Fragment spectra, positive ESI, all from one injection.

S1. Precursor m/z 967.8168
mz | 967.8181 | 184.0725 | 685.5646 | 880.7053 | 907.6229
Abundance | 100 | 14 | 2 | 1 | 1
ann | C57H112N2O7P+ precursor | C5H15NO4P+ | C39H78N2O5P+ | - | -
Annotation: Ion formula probably C57H112N2O7P+. Retention time: 543 s.

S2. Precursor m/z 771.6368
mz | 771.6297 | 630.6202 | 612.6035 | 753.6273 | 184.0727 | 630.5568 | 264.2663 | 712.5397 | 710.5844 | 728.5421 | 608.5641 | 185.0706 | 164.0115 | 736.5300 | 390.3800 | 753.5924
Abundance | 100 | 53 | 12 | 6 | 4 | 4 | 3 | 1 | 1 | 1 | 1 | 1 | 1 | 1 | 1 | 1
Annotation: Neutral losses: H2O to 753.6273, C2H8NO4P to 630.6202. Retention time: 465 s.

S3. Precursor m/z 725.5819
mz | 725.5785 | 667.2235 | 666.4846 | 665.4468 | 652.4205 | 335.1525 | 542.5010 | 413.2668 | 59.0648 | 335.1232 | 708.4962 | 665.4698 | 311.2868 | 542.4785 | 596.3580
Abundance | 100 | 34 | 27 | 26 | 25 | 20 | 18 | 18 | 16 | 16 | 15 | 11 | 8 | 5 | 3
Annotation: Ion formula probably C45H77N2O5+. Another ion of the same compound would help confirm this. Retention time: 450 s.

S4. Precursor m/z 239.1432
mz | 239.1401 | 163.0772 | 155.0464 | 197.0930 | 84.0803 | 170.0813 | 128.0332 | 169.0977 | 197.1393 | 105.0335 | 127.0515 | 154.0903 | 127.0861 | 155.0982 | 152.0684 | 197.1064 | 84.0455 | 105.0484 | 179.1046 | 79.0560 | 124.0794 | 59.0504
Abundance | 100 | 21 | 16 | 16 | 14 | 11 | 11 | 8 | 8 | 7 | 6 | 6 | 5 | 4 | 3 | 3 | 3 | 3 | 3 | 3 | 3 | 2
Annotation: No confident match or formula. Retention time: 457 s.

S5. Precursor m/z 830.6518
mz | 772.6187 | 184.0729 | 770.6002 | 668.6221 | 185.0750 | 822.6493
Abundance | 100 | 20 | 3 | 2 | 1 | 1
ann | - | C10H11NNaO+ | - | - | - | -
Annotation: Tentatively the lipid HexCer 42:3;O2 (C48H89NO8, [M+Na]+). Another ion of the same compound would help confirm this. Retention time: 451 s.

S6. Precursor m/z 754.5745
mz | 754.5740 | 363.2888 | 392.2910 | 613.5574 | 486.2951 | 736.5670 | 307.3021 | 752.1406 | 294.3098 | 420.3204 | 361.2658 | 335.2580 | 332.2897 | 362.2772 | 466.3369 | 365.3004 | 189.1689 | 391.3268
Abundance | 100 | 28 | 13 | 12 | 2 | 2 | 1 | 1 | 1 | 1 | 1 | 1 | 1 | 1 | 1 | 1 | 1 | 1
ann | C43H81NO7P+ precursor | C23H39O3+ | C20H43NO4P+ | C41H73O3+ (C2H8NO4P lost) | - | C43H79NO6P+ (H2O lost) | - | - | - | - | - | - | - | - | - | - | - | -
Annotation: Tentatively the lipid PE O-38:4 (C43H80NO7P, [M+H]+). Retention time: 450 s.

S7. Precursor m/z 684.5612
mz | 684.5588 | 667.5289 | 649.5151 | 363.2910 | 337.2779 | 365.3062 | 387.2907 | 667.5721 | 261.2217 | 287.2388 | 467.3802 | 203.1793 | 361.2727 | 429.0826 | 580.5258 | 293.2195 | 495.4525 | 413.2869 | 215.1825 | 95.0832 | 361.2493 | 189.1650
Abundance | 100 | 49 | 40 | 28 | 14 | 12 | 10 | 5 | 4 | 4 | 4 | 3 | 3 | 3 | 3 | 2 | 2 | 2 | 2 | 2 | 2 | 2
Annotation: Ion formula probably C36H78NO10+. The call may need more than this one scan. Retention time: 439 s.

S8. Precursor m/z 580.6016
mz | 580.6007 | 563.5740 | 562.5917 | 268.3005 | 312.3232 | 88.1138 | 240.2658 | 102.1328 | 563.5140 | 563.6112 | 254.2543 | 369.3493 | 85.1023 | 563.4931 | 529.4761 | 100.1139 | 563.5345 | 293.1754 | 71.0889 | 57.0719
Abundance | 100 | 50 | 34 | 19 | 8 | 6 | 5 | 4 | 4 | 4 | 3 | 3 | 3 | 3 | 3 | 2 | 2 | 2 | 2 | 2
ann | C38H78NO2+ precursor | C38H75O2+ (NH3 lost) | C38H76NO+ (H2O lost) | C18H38N+ | - | - | - | - | - | - | - | - | - | - | - | - | - | - | - | -
Annotation: Ion C38H78NO2+, likely [M+H]+ of C38H77NO2; structure open. This scan alone may not settle the call. Retention time: 508 s.
Chance of each structure for C38H77NO2 [M+H]+: 0.26 N-[(2S,3R)-3-hydroxyoctadecan-2-yl]icosanamide, CCCCCCCCCCCCCCCCCCCC(=O)NC(C)C(O)CCCCCCCCCCCCCCC; 0.09 N-(1-hydroxyoctadecan-2-yl)icosanamide, CCCCCCCCCCCCCCCCCCCC(=O)NC(CO)CCCCCCCCCCCCCCCC; 0.65 something else

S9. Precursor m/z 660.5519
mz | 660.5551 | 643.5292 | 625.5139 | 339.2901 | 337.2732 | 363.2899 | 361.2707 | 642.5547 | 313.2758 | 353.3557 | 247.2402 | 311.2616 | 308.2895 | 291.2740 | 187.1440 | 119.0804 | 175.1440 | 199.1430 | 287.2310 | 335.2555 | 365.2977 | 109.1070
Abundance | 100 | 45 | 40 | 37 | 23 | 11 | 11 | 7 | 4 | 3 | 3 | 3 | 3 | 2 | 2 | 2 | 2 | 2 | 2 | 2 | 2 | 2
ann | C39H75NNaO5+ precursor | C39H72NaO5+ (NH3 lost) | - | C21H39O3+ | - | C23H39O3+ | C21H38NaO3+ | - | - | - | - | - | - | - | - | - | - | - | - | C19H36NaO3+ | - | -
Annotation: Ion formula probably C39H75NNaO5+. Another ion of the same compound would help confirm this. Retention time: 450 s.

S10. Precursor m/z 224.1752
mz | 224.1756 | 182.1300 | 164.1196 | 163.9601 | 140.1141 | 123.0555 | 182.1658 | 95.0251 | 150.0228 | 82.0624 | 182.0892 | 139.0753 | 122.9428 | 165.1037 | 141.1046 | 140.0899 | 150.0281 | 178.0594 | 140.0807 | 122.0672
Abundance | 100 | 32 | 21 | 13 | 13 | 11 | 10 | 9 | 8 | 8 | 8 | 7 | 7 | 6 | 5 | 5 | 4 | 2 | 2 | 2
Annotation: Neutral losses: C2H2O to 182.1658. Small ions: 123.0555 C6H7N2O+. Retention time: 487 s.

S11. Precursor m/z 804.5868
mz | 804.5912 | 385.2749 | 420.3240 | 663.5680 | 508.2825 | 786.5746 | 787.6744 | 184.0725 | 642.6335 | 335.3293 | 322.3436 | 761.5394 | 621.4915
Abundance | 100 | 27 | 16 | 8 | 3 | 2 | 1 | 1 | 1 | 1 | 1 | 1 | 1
ann | C47H83NO7P+ precursor | C25H37O3+ | - | - | C27H43NO6P+ | - | - | C5H15NO4P+ | - | - | - | - | -
Annotation: Likely the lipid PE O-42:7 (C47H82NO7P, [M+H]+). Retention time: 459 s.

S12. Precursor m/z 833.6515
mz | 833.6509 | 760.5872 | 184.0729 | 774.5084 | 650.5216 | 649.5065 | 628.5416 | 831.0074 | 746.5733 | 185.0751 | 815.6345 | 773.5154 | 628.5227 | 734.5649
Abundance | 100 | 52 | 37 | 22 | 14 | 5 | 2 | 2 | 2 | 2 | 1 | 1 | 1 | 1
ann | C49H90N2O6P+ precursor | C45H81N2O5P+• | C5H15NO4P+ | - | - | C38H70N2O4P+ (C11H20O2 lost) | C37H75NO4P+ | - | - | - | - | - | - | -
Annotation: Likely the lipid SM 44:6;O2 (C49H89N2O6P, [M+H]+). Retention time: 397 s.

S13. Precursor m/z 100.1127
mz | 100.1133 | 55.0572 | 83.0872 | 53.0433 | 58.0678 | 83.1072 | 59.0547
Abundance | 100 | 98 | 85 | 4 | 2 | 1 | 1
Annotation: Composition C6H14N+; not identified further. Retention time: 418 s.

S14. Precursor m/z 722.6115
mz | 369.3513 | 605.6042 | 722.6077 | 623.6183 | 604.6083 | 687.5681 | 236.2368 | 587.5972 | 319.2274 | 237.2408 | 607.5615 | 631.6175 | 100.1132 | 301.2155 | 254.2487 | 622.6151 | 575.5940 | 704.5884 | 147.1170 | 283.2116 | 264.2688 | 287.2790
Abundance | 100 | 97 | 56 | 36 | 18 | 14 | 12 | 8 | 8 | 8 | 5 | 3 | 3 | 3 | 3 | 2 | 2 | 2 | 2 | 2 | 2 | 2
ann | C27H45+ | C44H77+ (C3H3NO4 lost) | C47H80NO4+ precursor | - | - | C47H75O3+ (H2O + NH3 lost) | C16H30N+ | - | C20H31O3+ | - | - | - | - | - | - | - | - | - | - | - | - | -
Annotation: Ion C47H80NO4+, likely [M+NH4]+ of C47H76O4; structure open. Likely class: Steroids and steroid derivatives. Retention time: 509 s.

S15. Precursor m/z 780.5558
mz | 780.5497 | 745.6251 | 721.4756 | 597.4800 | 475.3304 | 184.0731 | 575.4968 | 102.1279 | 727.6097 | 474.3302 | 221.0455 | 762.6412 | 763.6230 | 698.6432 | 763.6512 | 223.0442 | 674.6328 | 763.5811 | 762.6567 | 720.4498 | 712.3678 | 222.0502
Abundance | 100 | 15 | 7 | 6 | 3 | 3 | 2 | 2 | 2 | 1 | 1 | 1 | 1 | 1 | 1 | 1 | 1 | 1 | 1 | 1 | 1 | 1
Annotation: Ion formula probably C44H79NO8P+. Retention time: 539 s.

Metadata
Source: Homo sapiens
Run details: method: reversed-phase LC-MS, positive mode, QTOF; clinical group: scleroderma with PAH; treatment: rest; material: plasma
Project: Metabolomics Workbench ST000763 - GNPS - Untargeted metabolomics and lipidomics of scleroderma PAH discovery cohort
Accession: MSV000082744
